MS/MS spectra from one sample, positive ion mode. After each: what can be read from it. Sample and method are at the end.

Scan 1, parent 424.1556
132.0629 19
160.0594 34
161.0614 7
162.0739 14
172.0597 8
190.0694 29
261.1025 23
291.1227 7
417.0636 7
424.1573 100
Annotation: Tentative composition C15H26N3O11+. tR 2.5 min.

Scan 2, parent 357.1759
90.0567 21
141.1022 39 C7H13N2O+
147.0745 29
169.0986 38
211.1095 100 C13H13N3+•
212.1177 24 C13H14N3+
268.1316 24
289.8044 17
298.1132 14
357.1735 21 C15H25N4O6+ precursor
Annotation: C15H25N4O6+; most likely C15H24N4O6 as [M+H]+. No structure assigned. Likely class: Carboxylic acids and derivatives. A better scan would help confirm this. tR 2.5 min.
Candidates for C15H24N4O6 [M+H]+, with the chance of each: CC(C)CC1NC(=O)C(CC(=O)NCC(=O)NC(C)C(=O)O)NC1=O (in silico), p=0.11 | other, p=0.89

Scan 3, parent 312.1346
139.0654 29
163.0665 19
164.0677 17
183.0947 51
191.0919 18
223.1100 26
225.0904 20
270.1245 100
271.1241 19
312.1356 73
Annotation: Tentative composition C17H18N3O3+. tR 2.6 min.

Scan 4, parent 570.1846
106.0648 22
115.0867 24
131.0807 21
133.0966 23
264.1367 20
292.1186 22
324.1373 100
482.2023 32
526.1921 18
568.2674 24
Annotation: Neutral losses: CO2 to 526.1921. Fragments with one fitting formula: 133.0966 C5H13N2O2+, 131.0807 C5H11N2O2+, 115.0867 C5H11N2O+, 106.0648 C7H8N+. No confident formula. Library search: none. tR 2.6 min.

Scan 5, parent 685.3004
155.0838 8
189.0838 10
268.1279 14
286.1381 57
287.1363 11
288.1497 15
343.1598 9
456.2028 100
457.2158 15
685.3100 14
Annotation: No confident formula. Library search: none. tR 2.6 min.

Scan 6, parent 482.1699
106.0648 35 C7H8N+
128.0522 15 C6H10NS+
174.0572 19 C7H12NO2S+
189.0669 14
307.1129 15
324.1356 100
325.1398 28
350.1140 19
438.1782 13 C19H28N5O5S+ loss of CO2
482.1707 100 C20H28N5O7S+ precursor
Annotation: C20H28N5O7S+; most likely C20H27N5O7S as [M+H]+. No structure assigned. tR 2.6 min.

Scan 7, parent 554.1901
99.0920 31 C5H11N2+
143.0808 27 C6H11N2O2+
174.0541 24 C10H8NO2+
248.1424 27
276.1309 35
307.1066 37
320.1243 27
324.1401 100
325.1369 42
466.2099 41 C21H32N5O5S+ loss of C2O4
Annotation: C23H32N5O9S+; most likely C23H31N5O9S as [M+H]+. No structure assigned. tR 2.6 min.
Candidates for C23H31N5O9S [M+H]+, with the chance of each: CCN(CCNC(=O)NC(C(=O)NC(C(=O)O)C1NC(C(=O)O)C(C)(C)S1)c1ccccc1)C(=O)C(=O)O, p=0.28 | other, p=0.72

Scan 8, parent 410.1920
120.0825 13
136.0757 100 C8H10NO+
237.1187 12
247.1304 18 C13H17N3O2+•
251.1042 26
279.0947 44
280.1008 8
300.1306 7
393.1915 8
410.1907 48 C19H28N3O7+ precursor
Annotation: Tentative composition C19H28N3O7+. tR 2.6 min.
Candidates for C19H27N3O7 [M+H]+, with the chance of each: Tyr-Asp-Ile, CCC(C)C(NC(=O)C(CC(=O)O)NC(=O)C(N)Cc1ccc(O)cc1)C(=O)O, p=0.19 | Tyr-Asp-Leu, CC(C)CC(NC(=O)C(CC(=O)O)NC(=O)C(N)Cc1ccc(O)cc1)C(=O)O, p=0.11 | Asp-Tyr-Ile, CCC(C)C(NC(=O)C(Cc1ccc(O)cc1)NC(=O)C(N)CC(=O)O)C(=O)O, p=0.09 | Asp-Tyr-Leu, CC(C)CC(NC(=O)C(Cc1ccc(O)cc1)NC(=O)C(N)CC(=O)O)C(=O)O, p=0.05 | Tyr-Leu-Asp, CC(C)CC(NC(=O)C(N)Cc1ccc(O)cc1)C(=O)NC(CC(=O)O)C(=O)O, p=0.04 | other, p=0.52

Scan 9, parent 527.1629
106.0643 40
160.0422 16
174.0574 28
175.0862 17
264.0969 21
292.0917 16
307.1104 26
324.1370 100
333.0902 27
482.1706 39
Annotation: Fragments with one fitting formula: 106.0643 C7H8N+. No confident formula. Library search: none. tR 2.7 min.

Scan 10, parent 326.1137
106.0626 15
151.0655 52 C8H8FN2+
160.0404 33 C6H7FNO3+
163.0676 21
164.0750 18 C9H9FN2+•
177.0825 31 C10H10FN2+
197.0723 16 C9H10FN2O2+
223.0848 15
284.1032 100 C12H15FN3O4+ loss of C2H2O
326.1135 38 C14H17FN3O5+ precursor
Annotation: Likely CC(=O)NCC1CN(c2ccc(NCC(=O)O)c(F)c2)C(=O)O1 (C14H16FN3O5, [M+H]+). Likely class: Carboxylic acids and derivatives. tR 2.7 min.
Candidates for C14H16FN3O5 [M+H]+, with the chance of each: CC(=O)NCC1CN(c2ccc(NCC(=O)O)c(F)c2)C(=O)O1, p=0.71 | other, p=0.29

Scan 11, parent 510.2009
99.0908 18 C5H11N2+
106.0646 19 C7H8N+
174.0567 19
248.1369 15
276.1328 19 C14H18N3O3+
324.1370 100 C15H22N3O3S+
325.1359 18 C19H21N2OS+
350.1184 16
438.2201 20 C21H32N3O7+ loss of CN2S
466.2094 43 C21H32N5O5S+ loss of CO2
Annotation: Tentative composition C22H32N5O7S+. tR 2.7 min.

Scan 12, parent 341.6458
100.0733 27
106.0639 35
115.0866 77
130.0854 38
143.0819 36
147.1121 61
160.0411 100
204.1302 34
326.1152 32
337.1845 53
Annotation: Fragments with one fitting formula: 115.0866 C5H11N2O+. No confident formula. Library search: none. tR 2.7 min.

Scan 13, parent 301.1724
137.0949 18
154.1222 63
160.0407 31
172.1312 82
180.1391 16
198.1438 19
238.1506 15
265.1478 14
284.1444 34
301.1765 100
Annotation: Neutral losses: NH3 to 284.1444. No confident formula. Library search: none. tR 2.7 min.

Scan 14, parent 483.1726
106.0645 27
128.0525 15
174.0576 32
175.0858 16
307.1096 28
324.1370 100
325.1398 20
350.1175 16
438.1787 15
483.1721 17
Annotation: Fragments with one fitting formula: 106.0645 C7H8N+. No confident formula. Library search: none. tR 2.7 min.

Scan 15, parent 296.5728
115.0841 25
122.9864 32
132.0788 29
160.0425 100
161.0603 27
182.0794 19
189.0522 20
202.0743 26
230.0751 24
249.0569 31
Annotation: No confident formula. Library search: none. tR 2.8 min.

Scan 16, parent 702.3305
86.0943 11
173.0541 9
258.1412 10 C6H20N5O6+
354.1937 6
440.1718 8 C13H26N7O10+
458.1827 15 C13H28N7O11+
525.2715 7
543.2797 6
571.2710 14
702.3294 100 C29H48N7O13+ precursor
Annotation: C29H48N7O13+; most likely C29H47N7O13 as [M+H]+. No structure assigned. A better scan would help confirm this. tR 2.8 min.

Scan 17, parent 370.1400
163.0679 5
165.0806 5
191.0969 7 C11H12FN2+
222.1022 5
252.1128 13
267.1130 6 C13H16FN2O3+
282.1245 6
328.1293 33 C14H19FN3O5+ loss of C2H2O
329.1348 5
370.1410 100 C16H21FN3O6+ precursor
Annotation: Tentatively CC(=O)NCC1CN(c2ccc(NCCOCC(=O)O)c(F)c2)C(=O)O1 (C16H20FN3O6, [M+H]+). tR 2.8 min.
Candidates for C16H20FN3O6 [M+H]+, with the chance of each: CC(=O)NCC1CN(c2ccc(NCCOCC(=O)O)c(F)c2)C(=O)O1, p=0.56 | CC(=O)NCC1CN(c2ccc(N(CCO)CC(=O)O)c(F)c2)C(=O)O1, p=0.08 | other, p=0.36

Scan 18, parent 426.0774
102.0527 13
136.0771 11
150.0899 15
151.0961 20
165.0679 26 C5H13N2O2S+
182.0625 35 C9H12NOS+
346.1227 100 C17H20N3O3S+ loss of SO3
347.1212 26 C17H19N2O6+ loss of HNS2
383.1065 11
426.0798 65 C17H20N3O6S2+ precursor
Annotation: Tentative composition C17H20N3O6S2+. A better scan would help confirm this. tR 2.9 min.

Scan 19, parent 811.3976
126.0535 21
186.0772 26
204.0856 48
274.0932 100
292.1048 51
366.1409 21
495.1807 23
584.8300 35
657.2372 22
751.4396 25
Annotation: No confident formula. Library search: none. tR 2.9 min.

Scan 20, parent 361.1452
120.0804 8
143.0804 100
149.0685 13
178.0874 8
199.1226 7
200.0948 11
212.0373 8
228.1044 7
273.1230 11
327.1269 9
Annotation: Fragments with one fitting formula: 143.0804 C6H11N2O2+, 120.0804 C8H10N+. No confident formula. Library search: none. tR 3.0 min.

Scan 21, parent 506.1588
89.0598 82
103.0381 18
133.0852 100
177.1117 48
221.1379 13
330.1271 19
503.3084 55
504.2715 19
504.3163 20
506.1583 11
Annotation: Neutral losses: C6H8O6 to 330.1271. Fragments with one fitting formula: 103.0381 C4H7O3+, 89.0598 C4H9O2+. Commonly read as 89.0598 (polyethylene glycol unit), though other structures fit. No confident formula. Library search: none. tR 3.0 min.

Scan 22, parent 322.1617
113.0570 3 C4H10NaO2+
124.0758 11 C7H10NO+
130.0650 6 C9H8N+
136.0745 8 C8H10NO+
164.0708 12 C9H10NO2+
182.0790 43 C7H13NNaO3+
183.0803 4
204.1097 3
289.1560 3
322.1609 100 C15H25NNaO5+ precursor
Annotation: C15H25NNaO5+; most likely C15H25NO5 as [M+Na]+. No structure assigned. Another ion of the same compound would help confirm this. tR 3.0 min.

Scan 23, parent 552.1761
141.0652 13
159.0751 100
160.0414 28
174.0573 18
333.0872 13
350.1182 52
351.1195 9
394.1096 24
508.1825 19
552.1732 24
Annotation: Fragments with one fitting formula: 141.0652 C6H9N2O2+. No confident formula. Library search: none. tR 3.0 min.

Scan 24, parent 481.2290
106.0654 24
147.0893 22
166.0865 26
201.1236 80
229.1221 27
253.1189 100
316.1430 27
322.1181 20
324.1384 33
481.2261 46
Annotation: Fragments with one fitting formula: 106.0654 C7H8N+. No confident formula. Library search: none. tR 3.1 min.

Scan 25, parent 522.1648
128.0522 6 C6H10NS+
147.0880 6 C4H11N4O2+
173.0543 12
174.0587 17 C7H12NO2S+
218.0907 6 C11H12N3O2+
304.1102 7 C15H18N3O2S+
350.1148 100
351.1182 21
352.1155 7
522.1638 43 C22H28N5O8S+ precursor
Annotation: C22H28N5O8S+; most likely C22H27N5O8S as [M+H]+. No structure assigned. Likely class: Carboxylic acids and derivatives. tR 3.1 min.
Candidates for C22H27N5O8S [M+H]+, with the chance of each: CC1(C)SC(CNC(=O)C(NC(=O)N2CCN(CC(=O)O)C(=O)C2=O)c2ccccc2)NC1C(=O)O (in silico), p=0.19 | other, p=0.81

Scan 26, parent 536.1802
143.0801 100
174.0534 15 C8H6N4O+•
304.1091 15
325.1032 15 C14H17N2O7+
350.1167 67 C16H20N3O4S+
351.1176 20
394.1021 23
474.1822 15 C22H28N5O5S+ loss of CH2O3
534.2771 24
536.1877 28
Annotation: [M+H]+ of C23H29N5O8S; a weak lead is CCN1CCN(C(=O)NC(C(=O)NC(C(=O)O)C2NC(C(=O)O)C(C)(C)S2)c2ccccc2)C(=O)C1=O or something close to it. Likely class: Carboxylic acids and derivatives. tR 3.2 min.
Candidates for C23H29N5O8S [M+H]+, with the chance of each: CCN1CCN(C(=O)NC(C(=O)NC(C(=O)O)C2NC(C(=O)O)C(C)(C)S2)c2ccccc2)C(=O)C1=O, p=0.68 | other, p=0.32

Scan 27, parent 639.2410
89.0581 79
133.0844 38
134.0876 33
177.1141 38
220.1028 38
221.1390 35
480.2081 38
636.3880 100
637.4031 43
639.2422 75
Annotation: No confident formula. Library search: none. tR 3.2 min.

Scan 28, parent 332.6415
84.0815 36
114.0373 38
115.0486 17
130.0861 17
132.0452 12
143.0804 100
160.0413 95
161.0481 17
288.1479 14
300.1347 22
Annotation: Fragments with one fitting formula: 84.0815 C5H10N+. Commonly read as 84.0815 (lysine or pipecolate immonium), though other structures fit. No confident formula. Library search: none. tR 3.3 min.

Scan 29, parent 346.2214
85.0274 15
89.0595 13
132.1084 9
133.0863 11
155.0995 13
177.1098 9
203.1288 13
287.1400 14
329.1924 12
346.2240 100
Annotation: Tentative composition C17H32NO6+. The call may need more than this one scan. tR 3.3 min.

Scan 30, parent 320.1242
115.0510 11
143.0806 100 C6H11N2O2+
211.0983 7
239.0796 8 C14H11N2O2+ loss of CH7NO3
255.1116 8
256.0943 12
257.0973 6
301.1176 15
302.1010 26
303.0764 10
Annotation: Tentative composition C15H18N3O5+. Likely class: Carboxylic acids and derivatives. tR 3.3 min.
Candidates for C15H17N3O5 [M+H]+, with the chance of each: CCN1CCN(C(=O)NC(C(=O)O)c2ccccc2)C(=O)C1=O, p=0.39 | other, p=0.61

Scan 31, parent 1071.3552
143.0815 91 C6H11N2O2+
174.0556 21
333.0903 13
350.1169 100
351.1191 16
394.1073 50
492.1923 63
493.1921 17
536.1790 97
537.1868 27
Annotation: Tentative composition C46H59N10O16S2+. tR 3.3 min.

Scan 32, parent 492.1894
128.0510 19
132.0824 21
143.0790 90
174.0576 36 C7H12NO2S+
209.0613 9
275.1257 13
304.1114 11 C15H18N3O2S+
350.1149 100
351.1045 21
492.1882 25 C22H30N5O6S+ precursor
Annotation: C22H30N5O6S+; most likely C22H29N5O6S as [M+H]+. No structure assigned. Likely class: Carboxylic acids and derivatives. tR 3.3 min.
Candidates for C22H29N5O6S [M+H]+, with the chance of each: CCN1CCN(C(=O)NC(C(=O)NCC2NC(C(=O)O)C(C)(C)S2)c2ccccc2)C(=O)C1=O, p=0.39 | CCN1CCN(C(=O)NC(C(=O)NC(C(=O)O)C2NCC(C)(C)S2)c2ccccc2)C(=O)C1=O (in silico), p=0.05 | other, p=0.56

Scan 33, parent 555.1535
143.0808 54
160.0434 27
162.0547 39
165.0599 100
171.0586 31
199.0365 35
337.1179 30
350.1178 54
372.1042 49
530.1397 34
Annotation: Fragments with one fitting formula: 143.0808 C6H11N2O2+. No confident formula. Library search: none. tR 3.4 min.

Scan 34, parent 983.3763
143.0779 15
165.0608 14
174.0576 9 C7H12NO2S+
218.0912 6 C11H12N3O2+
350.1175 100
351.1188 30
492.1923 98
493.1891 32
494.1903 21
514.1678 9
Annotation: Tentative composition C44H59N10O12S2+. Likely class: Carboxylic acids and derivatives. tR 3.4 min.

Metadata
Species: Homo sapiens
Instrument: maXis impact HD
Material: stool (fecal swab)
Method: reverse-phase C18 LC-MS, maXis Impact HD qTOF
Extract: 90% ethanol-water
Dataset: American Gut Phase 1 - Metabolomics
MassIVE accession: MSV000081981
